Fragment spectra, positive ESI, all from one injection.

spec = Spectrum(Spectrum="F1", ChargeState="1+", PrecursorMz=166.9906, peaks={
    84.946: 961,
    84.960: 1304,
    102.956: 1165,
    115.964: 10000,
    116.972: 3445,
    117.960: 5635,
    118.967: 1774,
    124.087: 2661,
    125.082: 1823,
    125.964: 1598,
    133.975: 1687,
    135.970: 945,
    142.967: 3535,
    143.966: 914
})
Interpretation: Reads as inorganic or metal-containing ion. Observed at 8.6 min.

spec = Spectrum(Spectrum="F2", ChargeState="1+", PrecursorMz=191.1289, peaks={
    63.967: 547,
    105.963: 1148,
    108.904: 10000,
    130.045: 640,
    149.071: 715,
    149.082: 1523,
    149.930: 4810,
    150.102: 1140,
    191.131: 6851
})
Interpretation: Neutral losses: C3H6 to 149.082. Observed at 8.6 min.

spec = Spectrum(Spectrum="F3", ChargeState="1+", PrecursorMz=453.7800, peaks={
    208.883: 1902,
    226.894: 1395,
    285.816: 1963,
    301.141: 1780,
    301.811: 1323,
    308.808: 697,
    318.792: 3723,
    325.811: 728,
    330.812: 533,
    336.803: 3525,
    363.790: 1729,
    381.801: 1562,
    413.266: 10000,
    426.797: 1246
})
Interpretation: Reads as inorganic or metal-containing ion. Observed at 9.0 min.

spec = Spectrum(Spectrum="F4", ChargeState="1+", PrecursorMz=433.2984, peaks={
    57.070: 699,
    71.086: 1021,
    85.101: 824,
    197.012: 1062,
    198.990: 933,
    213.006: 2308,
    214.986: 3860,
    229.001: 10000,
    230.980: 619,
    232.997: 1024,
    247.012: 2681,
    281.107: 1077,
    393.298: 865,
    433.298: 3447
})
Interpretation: Unassigned. Observed at 9.4 min.

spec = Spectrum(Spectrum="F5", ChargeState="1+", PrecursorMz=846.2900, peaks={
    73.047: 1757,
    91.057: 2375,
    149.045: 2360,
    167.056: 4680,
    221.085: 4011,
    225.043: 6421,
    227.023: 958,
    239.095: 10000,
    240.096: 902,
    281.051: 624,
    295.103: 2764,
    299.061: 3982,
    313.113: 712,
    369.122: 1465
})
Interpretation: Reads as siloxane background ion. Observed at 9.6 min.

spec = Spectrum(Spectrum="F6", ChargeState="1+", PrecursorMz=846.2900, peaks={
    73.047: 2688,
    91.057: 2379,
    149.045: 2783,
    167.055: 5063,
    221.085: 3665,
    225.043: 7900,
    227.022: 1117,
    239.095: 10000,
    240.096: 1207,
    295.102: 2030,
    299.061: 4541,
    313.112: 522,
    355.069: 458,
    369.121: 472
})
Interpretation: Reads as siloxane background ion. Observed at 10.1 min.

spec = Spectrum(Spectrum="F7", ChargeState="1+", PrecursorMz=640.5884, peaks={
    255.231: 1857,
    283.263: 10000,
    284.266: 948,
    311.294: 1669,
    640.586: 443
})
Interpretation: Tentative composition C39H78NO5+. Observed at 11.7 min.
Fragment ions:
- 283.263 C18H35O2+
- 311.294 C20H39O2+
- 640.586 C39H78NO5+ (precursor)

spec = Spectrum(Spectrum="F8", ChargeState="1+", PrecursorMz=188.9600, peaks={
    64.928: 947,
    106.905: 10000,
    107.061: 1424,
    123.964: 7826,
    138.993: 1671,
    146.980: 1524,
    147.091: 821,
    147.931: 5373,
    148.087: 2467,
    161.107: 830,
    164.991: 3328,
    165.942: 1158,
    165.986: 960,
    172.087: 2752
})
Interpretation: Reads as inorganic or metal-containing ion. Observed at 11.8 min.

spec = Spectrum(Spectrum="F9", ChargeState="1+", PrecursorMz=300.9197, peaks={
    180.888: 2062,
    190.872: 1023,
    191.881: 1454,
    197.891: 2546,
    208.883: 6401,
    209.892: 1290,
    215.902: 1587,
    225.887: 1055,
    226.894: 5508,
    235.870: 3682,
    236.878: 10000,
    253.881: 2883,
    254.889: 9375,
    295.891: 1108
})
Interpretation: Reads as inorganic or metal-containing ion. Observed at 11.9 min.

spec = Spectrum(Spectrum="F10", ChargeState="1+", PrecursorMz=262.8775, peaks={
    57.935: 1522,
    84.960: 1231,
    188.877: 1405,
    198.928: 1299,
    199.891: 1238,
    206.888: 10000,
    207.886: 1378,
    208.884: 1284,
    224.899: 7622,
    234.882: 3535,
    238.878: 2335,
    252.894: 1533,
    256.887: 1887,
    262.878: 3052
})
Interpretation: Reads as inorganic or metal-containing ion. Observed at 11.9 min.

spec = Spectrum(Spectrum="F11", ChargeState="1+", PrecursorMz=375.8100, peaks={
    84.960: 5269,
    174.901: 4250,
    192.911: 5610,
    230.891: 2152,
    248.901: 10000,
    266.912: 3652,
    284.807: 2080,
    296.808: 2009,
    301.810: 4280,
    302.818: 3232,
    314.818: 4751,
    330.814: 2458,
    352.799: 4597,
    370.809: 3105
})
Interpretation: Reads as inorganic or metal-containing ion. Observed at 11.9 min.

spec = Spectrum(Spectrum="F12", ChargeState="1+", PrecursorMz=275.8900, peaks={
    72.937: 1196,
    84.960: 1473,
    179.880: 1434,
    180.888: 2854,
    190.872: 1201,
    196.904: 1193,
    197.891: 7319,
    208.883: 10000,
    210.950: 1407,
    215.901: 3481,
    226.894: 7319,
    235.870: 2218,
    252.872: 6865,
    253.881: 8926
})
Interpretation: Reads as inorganic or metal-containing ion. Observed at 12.0 min.

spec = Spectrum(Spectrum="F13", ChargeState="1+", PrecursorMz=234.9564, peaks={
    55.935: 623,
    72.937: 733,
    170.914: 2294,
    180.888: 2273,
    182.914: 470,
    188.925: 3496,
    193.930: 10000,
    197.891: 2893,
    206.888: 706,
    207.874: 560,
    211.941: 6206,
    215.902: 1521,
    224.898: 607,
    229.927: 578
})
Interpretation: Reads as inorganic or metal-containing ion. Observed at 12.2 min.

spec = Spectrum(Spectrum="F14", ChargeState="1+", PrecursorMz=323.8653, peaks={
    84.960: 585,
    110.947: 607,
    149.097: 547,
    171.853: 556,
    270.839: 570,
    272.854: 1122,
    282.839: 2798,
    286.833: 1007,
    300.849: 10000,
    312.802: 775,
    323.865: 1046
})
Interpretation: Reads as inorganic or metal-containing ion. Observed at 12.2 min.

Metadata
Organism or sample type: Mus musculus
Instrument: Q Exactive
Preparation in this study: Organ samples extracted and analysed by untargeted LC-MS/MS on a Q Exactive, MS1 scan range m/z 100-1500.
Sample: sex: female; material: heart
Title: ABX 3D Mouse Plates 22-28
Accession: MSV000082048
